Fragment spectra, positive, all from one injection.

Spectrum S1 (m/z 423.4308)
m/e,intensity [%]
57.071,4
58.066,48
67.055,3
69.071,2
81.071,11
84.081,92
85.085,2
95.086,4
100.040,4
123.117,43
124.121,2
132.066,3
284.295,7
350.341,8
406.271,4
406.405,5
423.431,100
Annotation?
[M+H]+ of C27H54N2O; probably N-(2,2,6,6-tetramethylpiperidin-4-yl)octadecanamide, CCCCCCCCCCCCCCCCCC(=O)NC1CC(C)(C)NC(C)(C)C1 or a near isomer. Likely class: Fatty Acyls. Confidence 0.77. RT 328 s.
Peak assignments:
  58.066 = C3H8N+
  81.071 = C6H9+
  84.081 = C5H10N+
  95.086 = C7H11+
  123.117 = C9H15+
  406.405 = C27H52NO+ (NH3 lost)
  423.431 = C27H55N2O+ precursor
Candidates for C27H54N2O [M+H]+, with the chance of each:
  0.77 N-(2,2,6,6-tetramethylpiperidin-4-yl)octadecanamide, CCCCCCCCCCCCCCCCCC(=O)NC1CC(C)(C)NC(C)(C)C1
  0.23 other

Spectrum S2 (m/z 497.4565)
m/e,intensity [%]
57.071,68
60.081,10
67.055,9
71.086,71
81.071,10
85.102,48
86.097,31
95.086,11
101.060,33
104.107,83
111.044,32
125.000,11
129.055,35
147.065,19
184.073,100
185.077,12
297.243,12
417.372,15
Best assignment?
By mass alone: 129.055 C6H9O3+, 111.044 C6H7O2+, 104.107 C5H14NO+, 101.060 C5H9O2+, 95.086 C7H11+, 86.097 C5H12N+, 85.102 C6H13+, 81.071 C6H9+, 71.086 C5H11+, 67.055 C5H7+, 60.081 C3H10N+. Commonly read as 104.107 (choline), though other structures fit. No confident formula. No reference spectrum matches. RT 332 s.

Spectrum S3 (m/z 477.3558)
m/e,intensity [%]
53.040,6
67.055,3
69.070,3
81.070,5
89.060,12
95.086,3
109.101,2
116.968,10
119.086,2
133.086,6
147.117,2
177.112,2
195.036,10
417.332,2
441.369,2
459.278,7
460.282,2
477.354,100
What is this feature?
By mass alone: 147.117 C11H15+, 119.086 C9H11+, 109.101 C8H13+, 95.086 C7H11+, 89.060 C4H9O2+, 81.070 C6H9+, 69.070 C5H9+, 67.055 C5H7+. Commonly read as 89.060 (polyethylene glycol unit), though other structures fit. No confident formula. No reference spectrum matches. RT 333 s.

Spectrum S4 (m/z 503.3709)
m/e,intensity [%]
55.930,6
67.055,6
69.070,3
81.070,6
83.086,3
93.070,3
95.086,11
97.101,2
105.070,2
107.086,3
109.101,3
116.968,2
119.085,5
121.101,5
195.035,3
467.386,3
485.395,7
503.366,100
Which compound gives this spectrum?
By mass alone: 109.101 C8H13+, 107.086 C8H11+, 105.070 C8H9+, 97.101 C7H13+, 95.086 C7H11+, 93.070 C7H9+, 83.086 C6H11+, 81.070 C6H9+, 69.070 C5H9+, 67.055 C5H7+. No confident formula. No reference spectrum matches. RT 329 s.

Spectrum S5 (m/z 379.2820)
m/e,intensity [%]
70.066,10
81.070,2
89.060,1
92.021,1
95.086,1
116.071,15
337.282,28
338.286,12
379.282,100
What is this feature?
By mass alone: 116.071 C5H10NO2+, 81.070 C6H9+, 70.066 C4H8N+. Commonly read as 70.066 (proline immonium), though other structures fit. No confident formula. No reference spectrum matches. RT 329 s.

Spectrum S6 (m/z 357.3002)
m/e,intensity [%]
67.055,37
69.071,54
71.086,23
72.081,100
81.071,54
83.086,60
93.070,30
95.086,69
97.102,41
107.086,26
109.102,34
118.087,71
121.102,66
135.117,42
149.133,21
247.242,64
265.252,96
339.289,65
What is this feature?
The ion is C21H41O4+. Likely class: Glycerolipids. Confidence 1.00. RT 332 s.
Peak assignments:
  67.055 = C5H7+
  69.071 = C5H9+
  71.086 = C5H11+
  81.071 = C6H9+
  83.086 = C6H11+
  93.070 = C7H9+
  95.086 = C7H11+
  97.102 = C7H13+
  107.086 = C8H11+
  109.102 = C8H13+
  121.102 = C9H13+
  135.117 = C10H15+
  149.133 = C11H17+
  247.242 = C18H31+

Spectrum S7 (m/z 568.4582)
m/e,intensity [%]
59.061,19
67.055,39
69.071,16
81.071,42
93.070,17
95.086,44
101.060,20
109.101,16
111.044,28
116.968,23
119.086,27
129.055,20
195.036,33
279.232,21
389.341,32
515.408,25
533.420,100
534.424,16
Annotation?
By mass alone: 129.055 C6H9O3+, 119.086 C9H11+, 111.044 C6H7O2+, 109.101 C8H13+, 101.060 C5H9O2+, 95.086 C7H11+, 93.070 C7H9+, 81.071 C6H9+, 69.071 C5H9+, 67.055 C5H7+, 59.061 C2H7N2+. No confident formula. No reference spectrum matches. RT 328 s.

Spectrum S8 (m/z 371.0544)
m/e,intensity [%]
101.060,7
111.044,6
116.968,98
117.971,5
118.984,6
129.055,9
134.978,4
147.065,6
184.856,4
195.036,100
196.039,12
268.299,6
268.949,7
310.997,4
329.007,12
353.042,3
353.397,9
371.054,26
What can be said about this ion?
Likely metal adduct ion. Confidence 0.78. RT 331 s.

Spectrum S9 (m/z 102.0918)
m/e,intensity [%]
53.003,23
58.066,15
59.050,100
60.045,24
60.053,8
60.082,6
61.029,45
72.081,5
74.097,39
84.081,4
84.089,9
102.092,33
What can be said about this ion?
Ion formula probably C5H12NO+. Confidence 0.90. RT 331 s.
Peak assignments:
  58.066 = C3H8N+ (C2H4O lost)
  59.050 = C3H7O+ (C2H5N lost)
  60.045 = C2H6NO+ (C3H6 lost)
  60.082 = C3H10N+ (C2H2O lost)
  72.081 = C4H10N+ (CH2O lost)
  74.097 = C4H12N+ (CO lost)
  102.092 = C5H12NO+ precursor

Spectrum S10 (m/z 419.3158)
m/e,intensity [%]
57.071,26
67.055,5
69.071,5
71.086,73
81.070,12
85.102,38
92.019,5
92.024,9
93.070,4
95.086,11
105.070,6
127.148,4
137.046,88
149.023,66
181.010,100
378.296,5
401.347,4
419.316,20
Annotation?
Likely formula C26H42O4 ([M+H]+, ion C26H43O4+). Likely class: Benzene and substituted derivatives. Confidence 0.91. RT 332 s.
Peak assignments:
  57.071 = C4H9+
  67.055 = C5H7+
  69.071 = C5H9+
  71.086 = C5H11+
  81.070 = C6H9+
  85.102 = C6H13+
  95.086 = C7H11+
  105.070 = C8H9+
  127.148 = C9H19+
  149.023 = C8H5O3+
  419.316 = C26H43O4+ precursor
Candidates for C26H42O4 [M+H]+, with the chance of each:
  0.30 Maxacalcitol, C=C1C(=CC=C2CCCC3(C)C2CCC3C(C)OCCC(C)(C)O)CC(O)CC1O
  0.13 Diisononyl phthalate, CC(C)CCCCCCOC(=O)c1ccccc1C(=O)OCCCCCCC(C)C
  0.06 Bis(3,5,5-trimethylhexyl) phthalate, CC(CCOC(=O)c1ccccc1C(=O)OCCC(C)CC(C)(C)C)CC(C)(C)C
  0.05 CC(C)CCCCCCCOC(=O)c1ccccc1C(=O)OCCCCCC(C)C
  0.04 Octyl decyl phthalate, CCCCCCCCCCOC(=O)c1ccccc1C(=O)OCCCCCCCC
  0.42 other

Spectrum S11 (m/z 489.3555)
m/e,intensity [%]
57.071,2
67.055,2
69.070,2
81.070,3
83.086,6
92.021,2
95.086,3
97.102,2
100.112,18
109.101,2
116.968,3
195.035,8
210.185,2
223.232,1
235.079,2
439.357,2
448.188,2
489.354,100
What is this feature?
By mass alone: 109.101 C8H13+, 100.112 C6H14N+, 97.102 C7H13+, 95.086 C7H11+, 83.086 C6H11+, 81.070 C6H9+, 69.070 C5H9+, 57.071 C4H9+. No confident formula. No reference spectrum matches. RT 329 s.

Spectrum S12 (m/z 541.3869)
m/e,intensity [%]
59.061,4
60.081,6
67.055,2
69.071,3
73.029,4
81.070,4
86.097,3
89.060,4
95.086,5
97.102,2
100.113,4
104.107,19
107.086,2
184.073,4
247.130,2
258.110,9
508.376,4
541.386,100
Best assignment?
By mass alone: 107.086 C8H11+, 104.107 C5H14NO+, 100.113 C6H14N+, 97.102 C7H13+, 95.086 C7H11+, 89.060 C4H9O2+, 86.097 C5H12N+, 81.070 C6H9+, 73.029 C3H5O2+, 69.071 C5H9+, 60.081 C3H10N+, 59.061 C2H7N2+. Commonly read as 104.107 (choline), 89.060 (polyethylene glycol unit), though other structures fit. No confident formula. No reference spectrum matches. RT 330 s.

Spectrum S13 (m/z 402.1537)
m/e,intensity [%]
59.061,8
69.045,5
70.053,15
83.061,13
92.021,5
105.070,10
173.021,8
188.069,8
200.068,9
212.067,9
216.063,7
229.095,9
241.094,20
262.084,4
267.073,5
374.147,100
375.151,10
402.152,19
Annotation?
By mass alone: 105.070 C8H9+, 83.061 C4H7N2+. Ranked ion formulas (unconfirmed): C15H22ClN9NaO+ (score 0.34, explains 87%). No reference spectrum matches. RT 331 s.

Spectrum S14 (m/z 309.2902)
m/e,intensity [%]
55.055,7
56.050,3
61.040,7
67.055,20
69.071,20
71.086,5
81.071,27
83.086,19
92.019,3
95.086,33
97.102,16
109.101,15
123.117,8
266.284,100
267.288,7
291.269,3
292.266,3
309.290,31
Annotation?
The ion is C19H37N2O+. Likely class: Carboximidic acids and derivatives. Confidence 0.95. RT 331 s.
Peak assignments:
  55.055 = C4H7+
  67.055 = C5H7+
  69.071 = C5H9+
  71.086 = C5H11+
  81.071 = C6H9+
  83.086 = C6H11+
  95.086 = C7H11+
  97.102 = C7H13+
  109.101 = C8H13+
  123.117 = C9H15+
  309.290 = C19H37N2O+ precursor

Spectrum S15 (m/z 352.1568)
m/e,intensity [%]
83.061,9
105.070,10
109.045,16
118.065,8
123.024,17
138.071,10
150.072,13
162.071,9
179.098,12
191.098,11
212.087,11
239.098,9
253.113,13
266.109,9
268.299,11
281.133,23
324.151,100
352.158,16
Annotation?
By mass alone: 118.065 C8H8N+, 105.070 C8H9+, 83.061 C4H7N2+. No confident formula. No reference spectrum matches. RT 330 s.

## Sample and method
Species: Homo sapiens
Instrument: Q-Exactive MS
Study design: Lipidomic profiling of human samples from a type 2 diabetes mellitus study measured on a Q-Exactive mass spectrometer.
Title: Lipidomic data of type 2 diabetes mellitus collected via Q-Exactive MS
